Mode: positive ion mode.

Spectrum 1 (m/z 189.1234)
75.0568	18
83.0844	5
84.0789	6
86.0971	36	C5H12N+
101.0659	6
103.9557	5
113.9674	7
119.9761	5
129.1021	12	C6H13N2O+ (C2H4O2 lost)
130.0483	7
131.0819	6	C5H11N2O2+ (C3H6O lost)
132.1012	84	C6H14NO2+ (C2H3NO lost)
143.1181	100	C7H15N2O+ (CH2O2 lost)
144.1255	13
145.1243	6
147.1101	9
163.1217	5
167.9679	5
171.1110	24
171.2168	7
173.1260	11
176.1263	6
177.0520	4
189.1232	78	precursor
-> C8H17N2O3+; most likely C8H16N2O3 as [M+H]+. No structure assigned. A better scan would help confirm this. RT = 0.8 min.
Ranked candidates for C8H16N2O3 [M+H]+: Gly-Ile, CCC(C)C(NC(=O)CN)C(=O)O 0.15; none of these 0.85

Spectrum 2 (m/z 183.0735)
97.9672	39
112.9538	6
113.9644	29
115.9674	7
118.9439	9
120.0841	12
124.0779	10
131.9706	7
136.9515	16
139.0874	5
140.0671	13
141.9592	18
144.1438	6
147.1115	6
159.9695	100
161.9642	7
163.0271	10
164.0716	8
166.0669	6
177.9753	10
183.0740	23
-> Composition C6H12N2NaO3+; not identified further. This ion alone may not settle the call. Some main peaks are unassigned, so the spectrum may be mixed. RT = 0.9 min

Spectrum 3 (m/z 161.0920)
97.9661	7
100.0755	14	C5H10NO+ (CH3NO2 lost)
112.1148	4
113.9661	3
115.0864	48	C5H11N2O+ (CH2O2 lost)
116.0915	3
118.0511	4
118.0862	100	C5H12NO2+ (HNCO lost)
119.0902	4
131.9729	3
143.0807	4	C6H11N2O2+ (H2O lost)
161.0919	19	precursor
-> [M+H]+ of C6H12N2O3, probably N-carbamoyl-valine, CC(C)C(NC(N)=O)C(=O)O. Likely class: Carboxylic acids and derivatives. RT = 0.9 min.
Ranked candidates for C6H12N2O3 [M+H]+: N-carbamoyl-valine, CC(C)C(NC(N)=O)C(=O)O 0.78; none of these 0.22

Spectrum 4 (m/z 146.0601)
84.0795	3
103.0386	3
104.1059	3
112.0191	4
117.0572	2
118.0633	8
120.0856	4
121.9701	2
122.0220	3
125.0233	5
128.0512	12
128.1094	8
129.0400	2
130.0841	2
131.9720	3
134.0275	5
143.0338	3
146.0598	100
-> Best ion formula, uncertain: C9H8NO+. RT = 0.9 min

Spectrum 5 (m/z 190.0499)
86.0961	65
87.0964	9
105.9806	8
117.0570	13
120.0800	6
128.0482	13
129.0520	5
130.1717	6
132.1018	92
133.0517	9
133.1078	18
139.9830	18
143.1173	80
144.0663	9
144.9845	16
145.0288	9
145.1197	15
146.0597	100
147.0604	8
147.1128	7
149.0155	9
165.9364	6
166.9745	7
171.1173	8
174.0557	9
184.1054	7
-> Best ion formula, uncertain: C10H8NO3+. Some main peaks are unassigned, so the spectrum may be mixed. RT = 1.0 min

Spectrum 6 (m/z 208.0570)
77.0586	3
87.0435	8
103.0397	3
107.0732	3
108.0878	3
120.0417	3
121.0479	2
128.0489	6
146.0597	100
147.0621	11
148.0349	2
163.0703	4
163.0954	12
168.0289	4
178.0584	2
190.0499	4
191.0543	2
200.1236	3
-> Small ions: 87.0435 C4H7O2+. RT = 1.0 min

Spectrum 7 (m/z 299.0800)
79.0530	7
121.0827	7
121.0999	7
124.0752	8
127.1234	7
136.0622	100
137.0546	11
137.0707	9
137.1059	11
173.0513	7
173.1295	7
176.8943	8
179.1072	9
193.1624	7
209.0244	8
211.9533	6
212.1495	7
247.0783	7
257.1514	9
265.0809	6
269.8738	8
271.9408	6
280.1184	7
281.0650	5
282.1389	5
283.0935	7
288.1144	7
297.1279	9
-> Small ions: 137.0707 C7H9N2O+, 124.0752 C7H10NO+. RT = 1.0 min

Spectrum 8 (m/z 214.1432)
84.0787	6
114.0541	100	C5H8NO2+
116.0682	5
120.9790	7
121.0852	7	C5H13O3+ (C6H7N lost)
126.9832	6
130.0920	4
135.0811	6	C9H11O+ (C2H9NO2 lost)
149.9355	6
167.1190	6
167.9675	5
170.1174	5	C9H16NO2+ (C2H4O lost)
177.0539	5
178.0510	3
185.0996	15
185.2039	6
195.1755	7
196.1239	14
214.1451	79	precursor
-> C11H20NO3+; most likely C11H19NO3 as [M+H]+. No structure assigned. A better scan would help confirm this. RT = 1.0 min

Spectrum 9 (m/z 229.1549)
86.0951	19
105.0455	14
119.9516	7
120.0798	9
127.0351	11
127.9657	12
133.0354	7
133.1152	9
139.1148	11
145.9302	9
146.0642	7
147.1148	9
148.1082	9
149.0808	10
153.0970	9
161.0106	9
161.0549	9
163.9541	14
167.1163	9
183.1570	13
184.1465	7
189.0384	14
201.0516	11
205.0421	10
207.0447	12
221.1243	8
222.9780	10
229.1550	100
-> Best ion formula, uncertain: C11H21N2O3+. A better scan would help confirm this. RT = 1.0 min

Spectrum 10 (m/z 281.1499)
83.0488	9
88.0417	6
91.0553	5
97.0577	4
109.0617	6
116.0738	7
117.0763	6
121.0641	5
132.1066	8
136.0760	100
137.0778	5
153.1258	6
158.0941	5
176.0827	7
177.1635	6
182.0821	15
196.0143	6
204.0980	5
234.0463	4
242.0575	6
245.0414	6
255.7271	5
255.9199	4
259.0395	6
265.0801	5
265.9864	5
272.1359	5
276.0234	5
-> Small ions: 136.0760 C8H10NO+, 83.0488 C5H7O+. Tentative formulas, best first: C14H21N2O4+ 0.18. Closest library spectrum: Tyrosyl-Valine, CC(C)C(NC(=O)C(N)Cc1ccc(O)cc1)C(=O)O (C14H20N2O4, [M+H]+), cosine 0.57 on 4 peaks; too weak to name it. RT = 1.1 min

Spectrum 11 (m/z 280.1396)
93.0672	5
116.0697	48	C5H10NO2+
119.0460	6
133.1060	4
136.0751	100	C8H10NO+
138.0801	4
152.0927	7	C5H14NO4+
155.0549	4	C4H11O6+
160.0581	5
175.0856	10
178.0528	8
182.0822	7
183.1210	4
185.0865	7
191.0848	6
195.1127	3
199.1181	7
203.1059	5
212.0072	9
214.8942	7
222.1086	6
233.1296	4
241.9744	12
251.0740	5
263.1134	5	C11H19O7+ (NH3 lost)
264.1150	6
271.0344	4
273.8831	5
-> Best ion formula, uncertain: C11H22NO7+. A better scan would help confirm this. RT = 1.2 min

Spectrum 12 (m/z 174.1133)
100.0748	100	C5H10NO+ (C3H6O2 lost)
102.0546	5	C4H8NO2+ (C4H8O lost)
118.0911	4
120.0808	3
128.0914	5
130.0885	9
137.9581	4
150.0157	10
155.0201	6
169.0264	4
174.1127	13	precursor
-> Best ion formula, uncertain: C8H16NO3+. A better scan would help confirm this. RT = 1.4 min

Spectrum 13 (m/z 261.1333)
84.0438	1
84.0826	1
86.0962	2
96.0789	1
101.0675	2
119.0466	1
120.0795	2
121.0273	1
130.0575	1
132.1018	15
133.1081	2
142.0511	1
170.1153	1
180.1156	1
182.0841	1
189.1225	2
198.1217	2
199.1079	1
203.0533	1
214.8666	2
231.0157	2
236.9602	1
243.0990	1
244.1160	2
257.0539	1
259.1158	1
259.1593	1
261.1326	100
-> Small ions: 132.1018 C6H14NO2+, 86.0962 C5H12N+, 84.0438 C4H6NO+. RT = 1.7 min

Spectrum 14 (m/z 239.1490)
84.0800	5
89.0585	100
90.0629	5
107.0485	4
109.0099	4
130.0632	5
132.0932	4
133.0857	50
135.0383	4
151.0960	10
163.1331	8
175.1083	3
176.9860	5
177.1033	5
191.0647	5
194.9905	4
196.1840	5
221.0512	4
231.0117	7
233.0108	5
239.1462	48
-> [M+H]+ of C10H22O6; best candidate, uncertain: pentaethylene glycol, OCCOCCOCCOCCOCCO. RT = 1.7 min

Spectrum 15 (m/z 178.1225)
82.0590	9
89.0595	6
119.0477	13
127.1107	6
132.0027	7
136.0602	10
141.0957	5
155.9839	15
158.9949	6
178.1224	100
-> Composition C11H16NO+; not identified further. A better scan would help confirm this. RT = 1.8 min

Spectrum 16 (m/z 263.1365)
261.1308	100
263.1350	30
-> Best ion formula, uncertain: C12H20N2NaO3+. This ion alone may not settle the call. RT = 1.8 min

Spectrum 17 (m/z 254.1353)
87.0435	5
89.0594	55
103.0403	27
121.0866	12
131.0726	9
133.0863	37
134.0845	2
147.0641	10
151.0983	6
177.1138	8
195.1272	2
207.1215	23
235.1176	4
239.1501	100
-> Small ions: 133.0863 C6H13O3+, 89.0594 C4H9O2+. RT = 1.8 min

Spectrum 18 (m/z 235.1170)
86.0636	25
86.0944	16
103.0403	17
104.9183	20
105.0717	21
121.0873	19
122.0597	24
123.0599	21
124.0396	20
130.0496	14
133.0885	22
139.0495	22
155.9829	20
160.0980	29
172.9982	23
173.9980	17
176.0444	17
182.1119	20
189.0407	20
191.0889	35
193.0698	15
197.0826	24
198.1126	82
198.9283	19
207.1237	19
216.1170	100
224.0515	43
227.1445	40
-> Precursor loses C3H6 to 193.0698, C3H9N to 176.0444. Small ions: 124.0396 C6H6NO2+, 122.0597 C7H8NO+. RT = 1.8 min

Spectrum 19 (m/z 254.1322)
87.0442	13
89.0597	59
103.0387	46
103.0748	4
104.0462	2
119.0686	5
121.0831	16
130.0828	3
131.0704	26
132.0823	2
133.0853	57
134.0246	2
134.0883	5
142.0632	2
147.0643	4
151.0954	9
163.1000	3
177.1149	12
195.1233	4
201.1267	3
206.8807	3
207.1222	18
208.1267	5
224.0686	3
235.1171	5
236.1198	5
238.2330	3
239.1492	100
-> No annotation. RT = 1.9 min

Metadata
Sample origin: Homo sapiens
MS platform: maXis
Study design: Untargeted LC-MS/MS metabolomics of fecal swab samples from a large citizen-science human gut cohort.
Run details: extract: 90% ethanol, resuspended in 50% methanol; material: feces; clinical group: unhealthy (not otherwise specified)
Project: AmericanGut3K dataset
